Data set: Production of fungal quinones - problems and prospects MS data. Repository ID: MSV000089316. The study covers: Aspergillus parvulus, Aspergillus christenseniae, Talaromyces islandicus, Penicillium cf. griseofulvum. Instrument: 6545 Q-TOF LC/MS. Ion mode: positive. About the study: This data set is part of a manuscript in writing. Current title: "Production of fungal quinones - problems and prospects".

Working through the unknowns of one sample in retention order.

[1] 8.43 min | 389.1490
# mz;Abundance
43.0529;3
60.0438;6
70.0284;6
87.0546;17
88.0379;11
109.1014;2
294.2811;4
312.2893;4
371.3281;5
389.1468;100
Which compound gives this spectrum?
C21H22N2NaO4+; most likely C21H22N2O4 as [M+Na]+. No structure assigned. Another ion of the same compound would help confirm this. Estimated probability 0.87.
Peak formulas, by exact mass: 60.0438 = C2H6NO+ | 70.0284 = C3H4NO+ | 87.0546 = C3H7N2O+ | 109.1014 = C8H13+ | 389.1468 = C21H22N2NaO4+ (precursor)

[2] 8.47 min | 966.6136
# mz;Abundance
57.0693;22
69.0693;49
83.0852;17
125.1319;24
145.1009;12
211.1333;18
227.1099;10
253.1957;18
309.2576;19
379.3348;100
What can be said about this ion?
Low-mass fragments fit 145.1009 C11H13+, 125.1319 C9H17+, 83.0852 C6H11+, 69.0693 C5H9+, 57.0693 C4H9+.

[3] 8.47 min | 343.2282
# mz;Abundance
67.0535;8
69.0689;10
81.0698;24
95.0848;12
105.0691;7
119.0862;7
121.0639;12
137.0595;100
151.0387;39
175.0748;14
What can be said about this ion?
[M+H]+ of C22H30O3; best candidate, uncertain: siccanin, Cc1cc(O)c2c(c1)OC1(C)CCC3C(C)(C)CCCC34COC2C14. Estimated probability 0.69.
Peak formulas, by exact mass: 67.0535 = C5H7+ | 69.0689 = C5H9+ | 81.0698 = C6H9+ | 95.0848 = C7H11+ | 105.0691 = C8H9+ | 121.0639 = C8H9O+ | 137.0595 = C8H9O2+ | 151.0387 = C8H7O3+ loss of C14H24 | 175.0748 = C11H11O2+ loss of C11H20O
Candidates for C22H30O3 [M+H]+, with the chance of each: 69% siccanin, Cc1cc(O)c2c(c1)OC1(C)CCC3C(C)(C)CCCC34COC2C14 | 11% Cc1cc(O)c2c(c1)OC1C(C)CC3C(C)(C)CCCC34COC2C14 | 20% none of these

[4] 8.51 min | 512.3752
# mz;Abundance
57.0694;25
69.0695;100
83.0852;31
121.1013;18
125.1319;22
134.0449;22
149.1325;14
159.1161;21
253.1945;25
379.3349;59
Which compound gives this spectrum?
Ion formula probably C32H50NO4+. Estimated probability 0.76.
Peak formulas, by exact mass: 57.0694 = C4H9+ | 69.0695 = C5H9+ | 83.0852 = C6H11+ | 121.1013 = C9H13+ | 125.1319 = C9H17+ | 134.0449 = C4H8NO4+ | 149.1325 = C11H17+ | 159.1161 = C12H15+ | 253.1945 = C19H25+ | 379.3349 = C28H43+ loss of C4H7NO4
Candidates for C32H49NO4 [M+H]+, with the chance of each: 29% 1-(ergostan-3beta-yl)-aspartate, CC(C)C(C)C=CC(C)C1CCC2C3=CC=C4CC(OC(=O)C(N)CC(=O)O)CCC4(C)C3CCC21C | 71% none of these

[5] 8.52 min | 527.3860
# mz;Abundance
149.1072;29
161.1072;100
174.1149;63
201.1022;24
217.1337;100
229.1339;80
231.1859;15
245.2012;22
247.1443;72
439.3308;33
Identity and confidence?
Low-mass fragments fit 161.1072 C10H13N2+, 149.1072 C9H13N2+. Tentative formulas, best first: C32H51N2O4+ 0.17.

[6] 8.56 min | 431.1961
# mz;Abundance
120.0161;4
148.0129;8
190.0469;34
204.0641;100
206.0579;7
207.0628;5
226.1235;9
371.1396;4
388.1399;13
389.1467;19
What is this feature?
C24H28N2NaO4+; most likely C24H28N2O4 as [M+Na]+. No structure assigned. Another ion of the same compound would help confirm this. Estimated probability 0.79.
Peak formulas, by exact mass: 190.0469 = C8H9NNaO3+ | 204.0641 = C11H10NO3+ | 206.0579 = C12H9NNaO+ | 207.0628 = C9H12NaO4+ | 388.1399 = C21H21N2NaO4+• | 389.1467 = C21H22N2NaO4+ loss of C3H6

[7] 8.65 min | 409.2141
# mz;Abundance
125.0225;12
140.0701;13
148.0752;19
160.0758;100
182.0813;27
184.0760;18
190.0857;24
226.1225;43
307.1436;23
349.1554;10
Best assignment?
C24H29N2O4+; most likely C24H28N2O4 as [M+H]+. No structure assigned. Estimated probability 0.87.
Peak formulas, by exact mass: 125.0225 = C6H5O3+ | 140.0701 = C7H10NO2+ | 148.0752 = C9H10NO+ | 160.0758 = C10H10NO+ | 182.0813 = C9H12NO3+ | 184.0760 = C12H10NO+ | 190.0857 = C11H12NO2+ | 226.1225 = C15H16NO+ loss of C9H13NO3 | 307.1436 = C19H19N2O2+ loss of C5H10O2 | 349.1554 = C21H21N2O3+ loss of C3H8O

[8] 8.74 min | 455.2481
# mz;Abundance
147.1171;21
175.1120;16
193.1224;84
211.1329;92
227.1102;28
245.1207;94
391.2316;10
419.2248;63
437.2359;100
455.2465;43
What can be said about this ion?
Losses from the precursor: 2 H2O to 419.2248. Low-mass fragments fit 147.1171 C11H15+. Tentative formulas, best first: C24H39O6S+ 0.31.

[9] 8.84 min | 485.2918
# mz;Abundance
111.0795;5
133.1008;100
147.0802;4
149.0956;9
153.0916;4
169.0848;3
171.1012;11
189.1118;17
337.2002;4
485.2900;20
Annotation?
[M+H]+ of C29H40O6, probably CCCc1ccc(C2OC(C(O)CO)C3OC(c4ccc(CCC)cc4)OC(CCC)C3O2)cc1. Likely class: Benzene and substituted derivatives. Estimated probability 0.72.
Peak formulas, by exact mass: 111.0795 = C7H11O+ | 133.1008 = C10H13+ | 149.0956 = C10H13O+ | 171.1012 = C9H15O3+ | 189.1118 = C9H17O4+ | 337.2002 = C19H29O5+ loss of C10H12O | 485.2900 = C29H41O6+ (precursor)
Candidates for C29H40O6 [M+H]+, with the chance of each: 72% CCCc1ccc(C2OC(C(O)CO)C3OC(c4ccc(CCC)cc4)OC(CCC)C3O2)cc1 | 28% none of these

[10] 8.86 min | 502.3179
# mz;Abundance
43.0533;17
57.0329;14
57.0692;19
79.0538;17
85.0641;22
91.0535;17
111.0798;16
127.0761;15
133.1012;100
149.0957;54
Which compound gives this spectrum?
[M+NH4]+ of C29H40O6; best candidate, uncertain: CCCc1ccc(C2OC(C(O)CO)C3OC(c4ccc(CCC)cc4)OC(CCC)C3O2)cc1. Estimated probability 0.69.
Peak formulas, by exact mass: 43.0533 = C3H7+ | 57.0329 = C3H5O+ | 57.0692 = C4H9+ | 79.0538 = C6H7+ | 85.0641 = C5H9O+ | 91.0535 = C7H7+ | 111.0798 = C7H11O+ | 133.1012 = C10H13+ | 149.0957 = C10H13O+
Candidates for C29H40O6 [M+NH4]+, with the chance of each: 69% CCCc1ccc(C2OC(C(O)CO)C3OC(c4ccc(CCC)cc4)OC(CCC)C3O2)cc1 | 31% none of these

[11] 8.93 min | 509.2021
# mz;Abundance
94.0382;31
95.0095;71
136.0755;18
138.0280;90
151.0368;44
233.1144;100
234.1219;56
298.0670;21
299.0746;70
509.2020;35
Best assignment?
Low-mass fragments fit 136.0755 C8H10NO+. Often a marker: 136.0755 (tyrosine immonium); isomers are possible.

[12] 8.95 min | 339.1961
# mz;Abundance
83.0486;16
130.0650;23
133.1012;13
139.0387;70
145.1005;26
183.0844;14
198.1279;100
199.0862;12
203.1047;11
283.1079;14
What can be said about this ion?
Composition C22H27O3+; not identified further. This scan alone may not settle the call. Some main peaks are unassigned, so the spectrum may be mixed.

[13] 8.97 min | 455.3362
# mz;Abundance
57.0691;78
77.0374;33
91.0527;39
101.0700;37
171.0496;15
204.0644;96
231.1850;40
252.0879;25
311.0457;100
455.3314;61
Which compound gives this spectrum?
Low-mass fragments fit 101.0700 C4H9N2O+, 57.0691 C4H9+.

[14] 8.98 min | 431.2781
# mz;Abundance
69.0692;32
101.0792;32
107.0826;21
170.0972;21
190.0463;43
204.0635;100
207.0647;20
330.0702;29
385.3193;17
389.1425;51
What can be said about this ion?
Low-mass fragments fit 69.0692 C5H9+.

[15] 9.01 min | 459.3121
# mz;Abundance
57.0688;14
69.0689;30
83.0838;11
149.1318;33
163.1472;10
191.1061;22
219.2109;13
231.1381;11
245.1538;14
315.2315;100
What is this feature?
[M+H]+ of C28H42O5; a weak lead is Chaxine B, CC(C)C(C)C=CC(C)C1CCC2C(=CC(=O)OC3(C)CCC(O)CC3=O)C(=O)CCC21C or something close to it. Likely class: Prenol lipids. Estimated probability 0.50.
Peak formulas, by exact mass: 57.0688 = C4H9+ | 69.0689 = C5H9+ | 149.1318 = C11H17+ | 163.1472 = C12H19+ | 191.1061 = C12H15O2+ | 219.2109 = C16H27+ | 231.1381 = C15H19O2+ | 245.1538 = C16H21O2+ | 315.2315 = C21H31O2+ loss of C7H12O3
Candidates for C28H42O5 [M+H]+, with the chance of each: 41% Chaxine B, CC(C)C(C)C=CC(C)C1CCC2C(=CC(=O)OC3(C)CCC(O)CC3=O)C(=O)CCC21C | 16% CC(C)C(C)C=CC(C)C1CCC2C(=CC(=O)OC3CCC(C)(O)C(=O)C3)C(=O)CCC21C | 43% none of these

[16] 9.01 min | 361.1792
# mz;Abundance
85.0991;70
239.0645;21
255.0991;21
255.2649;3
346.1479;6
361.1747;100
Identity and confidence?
Composition C22H26NaO3+; not identified further. Another ion of the same compound would help confirm this.

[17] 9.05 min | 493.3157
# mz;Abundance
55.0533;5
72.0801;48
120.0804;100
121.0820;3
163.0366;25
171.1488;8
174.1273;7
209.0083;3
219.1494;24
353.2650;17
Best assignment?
Low-mass fragments fit 174.1273 C12H16N+, 120.0804 C8H10N+, 72.0801 C4H10N+. Often a marker: 120.0804 (phenylalanine immonium); isomers are possible.

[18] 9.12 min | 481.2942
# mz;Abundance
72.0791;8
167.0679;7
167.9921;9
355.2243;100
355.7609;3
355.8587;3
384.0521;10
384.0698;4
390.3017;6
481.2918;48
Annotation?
C28H42NaO5+; most likely C28H42O5 as [M+Na]+. No structure assigned. This scan alone may not settle the call. Estimated probability 0.71.
Peak formulas, by exact mass: 167.0679 = C7H12NaO3+ | 481.2918 = C28H42NaO5+ (precursor)
Candidates for C28H42O5 [M+Na]+, with the chance of each: 26% Chaxine B, CC(C)C(C)C=CC(C)C1CCC2C(=CC(=O)OC3(C)CCC(O)CC3=O)C(=O)CCC21C | 74% none of these

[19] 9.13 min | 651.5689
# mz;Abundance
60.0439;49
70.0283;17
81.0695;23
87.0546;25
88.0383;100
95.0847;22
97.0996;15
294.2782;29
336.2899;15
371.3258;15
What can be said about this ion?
Low-mass fragments fit 95.0847 C7H11+, 88.0383 C3H6NO2+, 87.0546 C3H7N2O+, 81.0695 C6H9+, 70.0283 C3H4NO+, 60.0439 C2H6NO+. Tentative formulas, best first: C39H75N2O5+ 0.20.

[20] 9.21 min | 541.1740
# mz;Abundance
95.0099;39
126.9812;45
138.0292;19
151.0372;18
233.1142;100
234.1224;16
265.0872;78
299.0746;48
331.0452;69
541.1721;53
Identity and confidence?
Low-mass fragments fit 138.0292 C5H4N3O2+.

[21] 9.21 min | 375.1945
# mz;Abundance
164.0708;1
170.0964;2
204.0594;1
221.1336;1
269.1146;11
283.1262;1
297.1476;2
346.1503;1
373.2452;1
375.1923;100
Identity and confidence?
C23H28NaO3+; most likely C23H28O3 as [M+Na]+. No structure assigned. Another ion of the same compound would help confirm this. Estimated probability 0.72.
Peak formulas, by exact mass: 269.1146 = C15H18NaO3+ loss of C8H10 | 297.1476 = C19H21O3+ loss of C4H7Na | 375.1923 = C23H28NaO3+ (precursor)

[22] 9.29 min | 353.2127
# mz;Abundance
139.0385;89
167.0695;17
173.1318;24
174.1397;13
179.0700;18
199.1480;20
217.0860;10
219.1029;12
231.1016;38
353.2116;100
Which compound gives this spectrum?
C23H29O3+; most likely C23H28O3 as [M+H]+. No structure assigned. Estimated probability 0.77.
Peak formulas, by exact mass: 139.0385 = C7H7O3+ | 167.0695 = C9H11O3+ loss of C14H18 | 173.1318 = C13H17+ loss of C10H12O3 | 174.1397 = C13H18+• | 179.0700 = C10H11O3+ loss of C13H18 | 199.1480 = C15H19+ loss of C8H10O3 | 217.0860 = C13H13O3+ loss of C10H16 | 231.1016 = C14H15O3+ loss of C9H14 | 353.2116 = C23H29O3+ (precursor)
Candidates for C23H28O3 [M+H]+, with the chance of each: 26% Citreomontanin, CC=C(C)C=C(C)C=C(C)C=CC=CC=Cc1oc(=O)cc(OC)c1C | 19% Citreoviripyrone A, COc1cc(=O)oc(C=CC=CC2C(C)C3(C)C=C(C)C=C(C)C23)c1C | 4% CCC=C(C)C=C(C)C=CC=CC=CC=Cc1oc(=O)cc(OC)c1C | 51% none of these

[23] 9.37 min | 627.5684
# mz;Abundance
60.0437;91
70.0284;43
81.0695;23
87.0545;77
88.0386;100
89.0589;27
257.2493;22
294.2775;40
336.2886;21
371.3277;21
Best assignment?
Low-mass fragments fit 89.0589 C4H9O2+, 88.0386 C3H6NO2+, 87.0545 C3H7N2O+, 81.0695 C6H9+, 70.0284 C3H4NO+, 60.0437 C2H6NO+. Often a marker: 89.0589 (polyethylene glycol unit); isomers are possible. Tentative formulas, best first: C37H75N2O5+ 0.13.

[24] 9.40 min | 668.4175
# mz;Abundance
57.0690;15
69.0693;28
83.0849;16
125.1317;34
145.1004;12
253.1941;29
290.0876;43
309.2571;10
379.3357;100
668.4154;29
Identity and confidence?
Low-mass fragments fit 145.1004 C11H13+, 125.1317 C9H17+, 83.0849 C6H11+, 69.0693 C5H9+, 57.0690 C4H9+. Tentative formulas, best first: C32H63NO11P+ 0.49; C39H58NO8+ 0.10.

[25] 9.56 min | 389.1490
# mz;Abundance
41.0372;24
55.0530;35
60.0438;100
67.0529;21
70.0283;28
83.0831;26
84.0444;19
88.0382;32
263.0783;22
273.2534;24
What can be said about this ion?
Low-mass fragments fit 88.0382 C3H6NO2+, 84.0444 C4H6NO+, 70.0283 C3H4NO+, 60.0438 C2H6NO+. Often a marker: 84.0444 (glutamate or glutamine fragment); isomers are possible.

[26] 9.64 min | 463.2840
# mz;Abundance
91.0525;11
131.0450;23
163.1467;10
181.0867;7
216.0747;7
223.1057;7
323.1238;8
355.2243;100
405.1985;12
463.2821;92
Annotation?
[M+Na]+ of C28H40O4; best candidate, uncertain: Jiangxienone, CC(C)C(C)C=CC(C)C1CCC2C(=CC(=O)OC3(C)CCC=CC3=O)C(=O)CCC21C. Estimated probability 0.59.
Peak formulas, by exact mass: 323.1238 = C18H20NaO4+ loss of C10H20 | 463.2821 = C28H40NaO4+ (precursor)
Candidates for C28H40O4 [M+Na]+, with the chance of each: 59% Jiangxienone, CC(C)C(C)C=CC(C)C1CCC2C(=CC(=O)OC3(C)CCC=CC3=O)C(=O)CCC21C | 41% none of these

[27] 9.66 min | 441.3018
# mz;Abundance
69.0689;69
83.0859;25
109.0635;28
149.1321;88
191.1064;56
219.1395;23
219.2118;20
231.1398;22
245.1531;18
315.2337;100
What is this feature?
C28H41O4+; most likely C28H40O4 as [M+H]+. No structure assigned. This scan alone may not settle the call. Estimated probability 0.78.
Peak formulas, by exact mass: 69.0689 = C5H9+ | 83.0859 = C6H11+ | 149.1321 = C11H17+ | 191.1064 = C12H15O2+ | 245.1531 = C16H21O2+ loss of C12H20O2
Candidates for C28H40O4 [M+H]+, with the chance of each: 12% Jiangxienone, CC(C)C(C)C=CC(C)C1CCC2C(=CC(=O)OC3(C)CCC=CC3=O)C(=O)CCC21C | 88% none of these

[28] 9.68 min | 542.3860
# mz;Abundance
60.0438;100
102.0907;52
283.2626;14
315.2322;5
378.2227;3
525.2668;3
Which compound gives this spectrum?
Tentative formulas, best first: C33H52NO5+ 0.55. Assuming C33H52NO5+: assigned ions: 315.2322 C21H31O2+, 283.2626 C18H35O2+, 102.0907 C5H12NO+, 60.0438 C2H6NO+.

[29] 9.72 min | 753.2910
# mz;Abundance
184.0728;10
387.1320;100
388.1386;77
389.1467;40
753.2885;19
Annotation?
Tentative formulas, best first: C38H45N2O14+ 0.08.

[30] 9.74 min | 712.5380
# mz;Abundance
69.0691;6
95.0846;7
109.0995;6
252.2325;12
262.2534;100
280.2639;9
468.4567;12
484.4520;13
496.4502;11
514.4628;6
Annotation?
Likely the lipid HexCer 34:3;O3 (C40H73NO9, [M+H]+). Estimated probability 0.86.
Peak formulas, by exact mass: 69.0691 = C5H9+ | 95.0846 = C7H11+ | 252.2325 = C16H30NO+ | 262.2534 = C18H32N+ | 280.2639 = C18H34NO+ | 468.4567 = C33H58N+ | 484.4520 = C33H58NO+ | 514.4628 = C34H60NO2+ loss of C6H14O7
